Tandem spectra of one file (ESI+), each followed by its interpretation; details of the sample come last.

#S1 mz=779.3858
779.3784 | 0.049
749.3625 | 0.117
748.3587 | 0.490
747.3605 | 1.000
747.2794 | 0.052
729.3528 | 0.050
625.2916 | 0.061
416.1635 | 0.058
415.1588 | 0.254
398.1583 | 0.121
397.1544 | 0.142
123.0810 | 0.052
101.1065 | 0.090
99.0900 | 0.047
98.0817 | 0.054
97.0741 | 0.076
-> Precursor loses CH4O to 747.3605. Small ions: 123.0810 C8H11O+, 101.1065 C5H13N2+. No formula scored well. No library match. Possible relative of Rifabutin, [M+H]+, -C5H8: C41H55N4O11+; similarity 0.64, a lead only. RT 245 s.

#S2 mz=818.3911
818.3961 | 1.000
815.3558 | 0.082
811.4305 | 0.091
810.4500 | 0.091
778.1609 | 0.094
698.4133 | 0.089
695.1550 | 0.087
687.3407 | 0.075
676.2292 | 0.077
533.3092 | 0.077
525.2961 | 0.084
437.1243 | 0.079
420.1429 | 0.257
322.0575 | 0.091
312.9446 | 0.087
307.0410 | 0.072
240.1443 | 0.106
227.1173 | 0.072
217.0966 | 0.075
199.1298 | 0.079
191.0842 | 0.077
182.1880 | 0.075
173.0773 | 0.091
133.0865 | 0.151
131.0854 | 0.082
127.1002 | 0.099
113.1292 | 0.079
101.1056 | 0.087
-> Small ions: 133.0865 C6H13O3+, 131.0854 C10H11+. No formula scored well. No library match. RT 271 s.

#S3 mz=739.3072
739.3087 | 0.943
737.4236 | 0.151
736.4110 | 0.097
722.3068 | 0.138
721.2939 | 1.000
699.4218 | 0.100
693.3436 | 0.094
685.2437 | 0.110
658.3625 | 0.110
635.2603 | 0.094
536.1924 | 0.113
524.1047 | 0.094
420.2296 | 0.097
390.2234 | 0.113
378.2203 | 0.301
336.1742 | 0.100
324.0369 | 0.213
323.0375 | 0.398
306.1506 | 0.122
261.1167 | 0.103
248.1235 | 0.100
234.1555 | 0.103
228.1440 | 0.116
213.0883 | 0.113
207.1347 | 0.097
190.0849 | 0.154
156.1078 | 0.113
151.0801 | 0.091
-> Precursor loses H2O to 721.2939. Ranked ion formulas (unconfirmed): C36H48N2NaO13+ (score 0.08, explains 78%). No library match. RT 273 s.

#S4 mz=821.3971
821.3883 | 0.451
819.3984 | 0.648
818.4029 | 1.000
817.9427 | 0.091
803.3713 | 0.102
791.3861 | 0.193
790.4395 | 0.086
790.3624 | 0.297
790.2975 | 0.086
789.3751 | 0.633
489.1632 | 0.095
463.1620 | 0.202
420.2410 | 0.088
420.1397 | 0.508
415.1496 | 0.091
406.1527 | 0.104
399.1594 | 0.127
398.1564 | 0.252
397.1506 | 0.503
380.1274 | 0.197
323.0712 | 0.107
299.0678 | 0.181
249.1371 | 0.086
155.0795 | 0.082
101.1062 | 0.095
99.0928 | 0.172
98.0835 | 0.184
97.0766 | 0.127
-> Precursor loses CH2O to 791.3861. Main product ions: 791.3861 C42H55N4O11+, 463.1620 C24H23N4O6+, 406.1527 C26H20N3O2+, 97.0766 C5H9N2+. Tentative composition C43H57N4O12+. RT 277 s.

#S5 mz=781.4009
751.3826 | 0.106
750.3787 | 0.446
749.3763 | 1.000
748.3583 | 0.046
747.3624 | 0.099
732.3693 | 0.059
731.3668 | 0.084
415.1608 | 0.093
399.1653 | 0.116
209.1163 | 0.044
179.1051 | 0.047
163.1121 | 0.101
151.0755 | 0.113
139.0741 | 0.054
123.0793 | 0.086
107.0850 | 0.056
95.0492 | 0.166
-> Precursor loses CH4O to 749.3763. Peaks explained: 749.3763 C40H53N4O10+, 151.0755 C9H11O2+, 95.0492 C6H7O+. Tentatively 25-O-Desacetyl rifabutin, COC1C=COC2(C)Oc3c(C)c(O)c4c(O)c(c(C=NN5CCN(C)CC5)c(O)c4c3C2=O)NC(=O)C(C)=CC=CC(C)C(O)C(C)C(O)C(C)C(O)C1C (C41H56N4O11, [M+H]+). RT 281 s.
Chance of each structure for C41H56N4O11 [M+H]+: 25-O-Desacetyl rifabutin, COC1C=COC2(C)Oc3c(C)c(O)c4c(O)c(c(C=NN5CCN(C)CC5)c(O)c4c3C2=O)NC(=O)C(C)=CC=CC(C)C(O)C(C)C(O)C(C)C(O)C1C, p=65% | none of these, p=35%

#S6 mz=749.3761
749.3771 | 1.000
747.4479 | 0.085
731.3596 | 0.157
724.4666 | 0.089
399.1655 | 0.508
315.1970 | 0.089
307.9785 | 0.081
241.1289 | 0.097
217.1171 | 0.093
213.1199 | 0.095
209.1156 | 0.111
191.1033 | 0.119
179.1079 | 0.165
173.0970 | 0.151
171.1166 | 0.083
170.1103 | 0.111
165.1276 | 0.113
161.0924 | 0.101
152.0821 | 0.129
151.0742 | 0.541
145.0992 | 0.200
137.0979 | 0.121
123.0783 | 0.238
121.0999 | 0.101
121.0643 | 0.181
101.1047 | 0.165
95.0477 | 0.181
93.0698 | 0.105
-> Small ions: 171.1166 C13H15+, 165.1276 C11H17O+, 93.0698 C7H9+. No formula scored well. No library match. RT 282 s.

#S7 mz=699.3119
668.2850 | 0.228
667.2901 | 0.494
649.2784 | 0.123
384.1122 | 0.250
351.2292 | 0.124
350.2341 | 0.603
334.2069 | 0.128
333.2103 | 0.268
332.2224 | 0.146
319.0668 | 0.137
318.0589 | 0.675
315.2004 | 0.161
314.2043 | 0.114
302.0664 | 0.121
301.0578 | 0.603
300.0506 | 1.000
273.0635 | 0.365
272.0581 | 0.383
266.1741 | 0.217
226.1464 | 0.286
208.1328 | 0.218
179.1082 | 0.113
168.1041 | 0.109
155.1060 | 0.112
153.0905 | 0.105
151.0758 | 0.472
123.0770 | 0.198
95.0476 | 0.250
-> Tentative composition C36H47N2O12+. RT 285 s.

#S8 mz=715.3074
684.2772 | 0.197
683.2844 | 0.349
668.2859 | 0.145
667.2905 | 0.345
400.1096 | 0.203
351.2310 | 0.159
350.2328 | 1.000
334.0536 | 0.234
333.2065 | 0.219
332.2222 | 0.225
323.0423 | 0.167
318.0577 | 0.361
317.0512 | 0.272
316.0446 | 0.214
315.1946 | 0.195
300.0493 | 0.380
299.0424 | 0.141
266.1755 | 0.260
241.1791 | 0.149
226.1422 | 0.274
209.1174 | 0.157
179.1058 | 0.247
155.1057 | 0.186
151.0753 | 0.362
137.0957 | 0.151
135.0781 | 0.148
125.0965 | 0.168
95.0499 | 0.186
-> Small ions: 125.0965 C8H13O+, 95.0499 C6H7O+. No formula scored well. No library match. RT 289 s.

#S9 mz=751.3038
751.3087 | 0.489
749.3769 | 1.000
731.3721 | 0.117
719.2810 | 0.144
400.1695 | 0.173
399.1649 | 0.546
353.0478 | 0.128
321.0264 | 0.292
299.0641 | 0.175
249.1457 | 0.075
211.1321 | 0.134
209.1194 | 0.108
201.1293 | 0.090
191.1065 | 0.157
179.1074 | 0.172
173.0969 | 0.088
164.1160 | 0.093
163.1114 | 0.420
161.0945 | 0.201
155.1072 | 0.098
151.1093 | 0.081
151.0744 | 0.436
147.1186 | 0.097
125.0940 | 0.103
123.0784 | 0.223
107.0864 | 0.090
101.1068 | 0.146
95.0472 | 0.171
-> Small ions: 155.1072 C9H15O2+, 101.1068 C5H13N2+. No formula scored well. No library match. RT 293 s.

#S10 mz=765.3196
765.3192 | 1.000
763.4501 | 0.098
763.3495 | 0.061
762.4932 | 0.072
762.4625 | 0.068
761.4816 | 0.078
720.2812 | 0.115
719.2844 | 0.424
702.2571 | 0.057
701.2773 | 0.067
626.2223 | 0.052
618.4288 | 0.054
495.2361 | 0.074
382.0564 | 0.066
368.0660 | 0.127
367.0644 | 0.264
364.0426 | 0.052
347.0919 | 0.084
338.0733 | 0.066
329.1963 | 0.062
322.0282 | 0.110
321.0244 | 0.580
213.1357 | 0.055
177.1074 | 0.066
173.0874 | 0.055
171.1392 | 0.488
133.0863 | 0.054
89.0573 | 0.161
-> Small ions: 133.0863 C6H13O3+. No formula scored well. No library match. RT 305 s.

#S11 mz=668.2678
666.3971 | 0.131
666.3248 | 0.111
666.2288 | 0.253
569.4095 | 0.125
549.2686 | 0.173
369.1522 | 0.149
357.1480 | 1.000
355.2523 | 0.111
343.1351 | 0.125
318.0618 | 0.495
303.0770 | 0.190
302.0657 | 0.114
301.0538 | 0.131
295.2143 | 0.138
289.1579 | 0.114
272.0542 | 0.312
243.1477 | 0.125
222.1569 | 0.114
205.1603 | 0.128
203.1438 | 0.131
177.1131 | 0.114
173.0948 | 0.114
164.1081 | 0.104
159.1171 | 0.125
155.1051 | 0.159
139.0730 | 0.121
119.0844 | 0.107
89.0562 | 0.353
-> Small ions: 159.1171 C12H15+. No formula scored well. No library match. RT 311 s.

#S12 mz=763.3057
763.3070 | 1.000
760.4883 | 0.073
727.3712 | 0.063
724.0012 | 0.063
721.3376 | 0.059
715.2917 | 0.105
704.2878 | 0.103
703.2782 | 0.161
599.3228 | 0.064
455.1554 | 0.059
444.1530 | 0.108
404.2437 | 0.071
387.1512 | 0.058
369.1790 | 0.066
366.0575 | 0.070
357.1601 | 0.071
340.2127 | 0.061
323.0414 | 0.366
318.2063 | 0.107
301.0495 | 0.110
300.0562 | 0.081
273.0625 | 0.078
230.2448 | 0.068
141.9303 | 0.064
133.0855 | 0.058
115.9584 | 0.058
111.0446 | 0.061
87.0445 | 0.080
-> Small ions: 111.0446 C6H7O2+, 87.0445 C4H7O2+. No formula scored well. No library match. RT 313 s.

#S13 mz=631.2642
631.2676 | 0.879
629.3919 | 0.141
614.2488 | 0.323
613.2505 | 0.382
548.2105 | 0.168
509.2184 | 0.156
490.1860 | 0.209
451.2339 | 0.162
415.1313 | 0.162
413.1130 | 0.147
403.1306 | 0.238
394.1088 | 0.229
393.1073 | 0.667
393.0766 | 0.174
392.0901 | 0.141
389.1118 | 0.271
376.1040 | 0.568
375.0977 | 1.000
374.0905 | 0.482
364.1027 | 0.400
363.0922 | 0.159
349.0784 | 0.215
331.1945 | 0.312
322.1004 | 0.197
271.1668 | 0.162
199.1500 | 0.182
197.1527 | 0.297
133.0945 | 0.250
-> Precursor loses H2O to 613.2505. No formula scored well. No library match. RT 321 s.

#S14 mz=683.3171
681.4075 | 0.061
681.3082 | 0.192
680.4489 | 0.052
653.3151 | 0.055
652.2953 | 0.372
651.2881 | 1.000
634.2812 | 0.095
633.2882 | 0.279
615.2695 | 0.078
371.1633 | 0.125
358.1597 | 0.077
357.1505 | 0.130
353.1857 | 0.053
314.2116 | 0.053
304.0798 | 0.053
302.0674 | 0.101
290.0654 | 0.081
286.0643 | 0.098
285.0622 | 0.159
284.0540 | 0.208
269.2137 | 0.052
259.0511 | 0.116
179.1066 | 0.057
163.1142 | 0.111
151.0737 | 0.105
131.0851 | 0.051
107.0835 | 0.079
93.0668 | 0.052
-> Precursor loses CH4O to 651.2881. Small ions: 131.0851 C10H11+. No formula scored well. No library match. RT 333 s.

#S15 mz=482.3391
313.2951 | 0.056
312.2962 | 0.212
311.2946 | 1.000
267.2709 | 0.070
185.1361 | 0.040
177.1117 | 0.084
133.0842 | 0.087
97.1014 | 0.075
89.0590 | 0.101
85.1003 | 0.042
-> Small ions: 97.1014 C7H13+, 89.0590 C4H9O2+. Ranked ion formulas (unconfirmed): C27H49NO4P+ (score 0.13, explains 64%). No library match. RT 473 s.

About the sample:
Sample origin: Homo sapiens
MS platform: maXis impact HD
Study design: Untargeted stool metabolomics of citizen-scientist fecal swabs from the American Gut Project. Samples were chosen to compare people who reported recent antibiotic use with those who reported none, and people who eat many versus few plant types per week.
Sample metadata: extract: 90% ethanol-water; method: reverse-phase C18 LC-MS, maXis Impact HD qTOF; material: stool (fecal swab)
Dataset: American Gut Phase 1 - Metabolomics
MassIVE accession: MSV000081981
